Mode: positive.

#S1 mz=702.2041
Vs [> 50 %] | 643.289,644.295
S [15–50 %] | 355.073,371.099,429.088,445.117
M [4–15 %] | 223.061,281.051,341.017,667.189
Likely siloxane background ion. This scan alone may not settle the call. RT 4.8 min.

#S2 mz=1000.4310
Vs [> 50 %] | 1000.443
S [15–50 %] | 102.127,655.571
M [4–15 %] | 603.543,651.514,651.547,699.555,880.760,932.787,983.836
Fragments with one fitting formula: 102.127 C6H16N+. No confident formula. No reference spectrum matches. RT 10.5 min.

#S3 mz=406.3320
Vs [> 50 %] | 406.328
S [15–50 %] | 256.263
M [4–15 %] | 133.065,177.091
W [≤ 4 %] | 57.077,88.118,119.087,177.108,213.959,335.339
Formula candidates: C25H44NO3+, score 0.74. Top candidate: [M+H]+ of C25H43NO3. Assuming C25H44NO3+: main product ions: 256.263 C16H34NO+, 177.091 C11H13O2+, 133.065 C9H9O+. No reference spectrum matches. RT 3.7 min.

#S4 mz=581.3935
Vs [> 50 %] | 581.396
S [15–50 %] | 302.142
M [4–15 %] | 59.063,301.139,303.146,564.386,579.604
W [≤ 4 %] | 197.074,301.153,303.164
Best ion formula, uncertain: C28H58N2O8P+. This ion alone may not settle the call. RT 3.7 min.

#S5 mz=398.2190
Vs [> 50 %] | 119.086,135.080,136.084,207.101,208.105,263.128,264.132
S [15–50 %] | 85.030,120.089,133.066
Fragments with one fitting formula: 119.086 C9H11+. No confident formula. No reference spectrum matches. RT 1.2 min.

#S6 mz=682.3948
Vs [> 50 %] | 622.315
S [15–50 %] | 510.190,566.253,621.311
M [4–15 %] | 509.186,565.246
Formula candidates: C39H56NO9+, score 0.14. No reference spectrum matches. RT 4.7 min.

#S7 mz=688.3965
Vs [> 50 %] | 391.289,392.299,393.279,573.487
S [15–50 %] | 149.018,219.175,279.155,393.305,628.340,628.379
No confident formula. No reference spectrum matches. RT 5.3 min.

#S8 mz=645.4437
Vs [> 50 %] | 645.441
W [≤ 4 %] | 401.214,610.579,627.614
Best ion formula, uncertain: C42H62O3P+. This ion alone may not settle the call. RT 8.8 min.

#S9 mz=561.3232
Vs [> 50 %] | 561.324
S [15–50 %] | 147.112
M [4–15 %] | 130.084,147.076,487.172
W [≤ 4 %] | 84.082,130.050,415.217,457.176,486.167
Fragments with one fitting formula: 147.112 C6H15N2O2+, 130.050 C5H8NO3+, 84.082 C5H10N+. No confident formula. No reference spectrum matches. RT 0.7 min.

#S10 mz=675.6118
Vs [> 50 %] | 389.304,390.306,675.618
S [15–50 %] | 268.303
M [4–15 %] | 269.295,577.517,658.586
Best ion formula, uncertain: C43H80NO4+. The selected precursor is its M+1 isotope peak. RT 8.8 min.

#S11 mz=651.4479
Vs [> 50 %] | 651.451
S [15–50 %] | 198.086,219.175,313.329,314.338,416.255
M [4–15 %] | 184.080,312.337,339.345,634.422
Neutral losses: NH3 to 634.422. Formula candidates: C38H59N4O5+, score 0.24. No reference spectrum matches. RT 4.5 min.

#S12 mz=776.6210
Vs [> 50 %] | 776.633
S [15–50 %] | 596.585,614.600
M [4–15 %] | 184.073 [C5H15NO4P+],385.276,595.591,613.594 [C42H77O2+]
W [≤ 4 %] | 392.291,594.581 [C38H76NO3+],612.589 [C38H78NO4+]
Best ion formula, uncertain: C43H87NO8P+. This scan alone may not settle the call. RT 7.4 min.

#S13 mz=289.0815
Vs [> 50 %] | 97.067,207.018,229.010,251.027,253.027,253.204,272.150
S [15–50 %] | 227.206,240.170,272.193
No confident formula. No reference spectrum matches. RT 0.5 min.

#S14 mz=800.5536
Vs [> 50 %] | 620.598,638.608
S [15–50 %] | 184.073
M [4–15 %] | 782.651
Best ion formula, uncertain: C45H80NNaO7P+. This ion alone may not settle the call. RT 7.5 min.

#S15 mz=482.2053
Vs [> 50 %] | 465.182 [C20H35O8P2+]
S [15–50 %] | 331.129,433.153 [C19H31O7P2+]
M [4–15 %] | 377.091,387.193,409.119 [C16H27O8P2+],482.209 [precursor]
Best ion formula, uncertain: C20H38NO8P2+. This scan alone may not settle the call. RT 0.7 min.

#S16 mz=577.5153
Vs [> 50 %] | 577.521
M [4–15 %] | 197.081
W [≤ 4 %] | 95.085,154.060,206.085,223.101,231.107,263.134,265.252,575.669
Fragments with one fitting formula: 154.060 C6H8N3O2+, 95.085 C7H11+. No confident formula. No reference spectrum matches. RT 9.4 min.

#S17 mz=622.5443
Vs [> 50 %] | 587.502 [C38H67O4+]
S [15–50 %] | 264.279,325.276 [C23H35N+•],337.279,339.291 [C21H39O3+],586.610,604.595,605.311,605.514 [C38H69O5+]
M [4–15 %] | 605.492
Best ion formula, uncertain: C38H72NO5+. Class: Glycerolipids. RT 7.4 min.

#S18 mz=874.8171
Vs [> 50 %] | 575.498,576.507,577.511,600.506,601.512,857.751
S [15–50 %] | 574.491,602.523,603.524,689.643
Best ion formula, uncertain: C56H108NO5+. RT 10.3 min.

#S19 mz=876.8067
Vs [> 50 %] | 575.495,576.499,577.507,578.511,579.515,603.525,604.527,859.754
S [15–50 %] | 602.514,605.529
No confident formula. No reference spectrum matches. RT 10.2 min.

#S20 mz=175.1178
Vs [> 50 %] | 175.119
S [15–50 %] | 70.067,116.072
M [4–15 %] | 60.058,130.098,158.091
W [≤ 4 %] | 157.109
Best ion formula, uncertain: C6H15N4O2+. This scan alone may not settle the call. RT 3.2 min.

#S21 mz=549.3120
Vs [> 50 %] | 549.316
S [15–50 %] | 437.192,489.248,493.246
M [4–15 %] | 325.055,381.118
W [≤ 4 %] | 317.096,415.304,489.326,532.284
Neutral losses: NH3 to 532.284, C4H8 to 493.246. No confident formula. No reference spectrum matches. RT 5.0 min.

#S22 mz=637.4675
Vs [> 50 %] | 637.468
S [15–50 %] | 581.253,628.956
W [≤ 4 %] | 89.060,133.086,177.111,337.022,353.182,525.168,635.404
Fragments with one fitting formula: 133.086 C6H13O3+, 89.060 C4H9O2+. Commonly read as 133.086 (polyethylene glycol unit), 89.060 (polyethylene glycol unit), though other structures fit. No confident formula. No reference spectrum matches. RT 3.5 min.

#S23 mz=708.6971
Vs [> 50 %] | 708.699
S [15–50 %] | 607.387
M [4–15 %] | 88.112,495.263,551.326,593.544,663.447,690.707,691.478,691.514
Fragments with one fitting formula: 88.112 C5H14N+. No confident formula. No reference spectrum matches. RT 8.7 min.

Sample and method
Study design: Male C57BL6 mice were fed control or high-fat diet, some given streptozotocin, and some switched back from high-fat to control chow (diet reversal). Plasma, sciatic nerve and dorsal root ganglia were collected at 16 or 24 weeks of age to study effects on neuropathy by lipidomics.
Run type: pooled QC
Data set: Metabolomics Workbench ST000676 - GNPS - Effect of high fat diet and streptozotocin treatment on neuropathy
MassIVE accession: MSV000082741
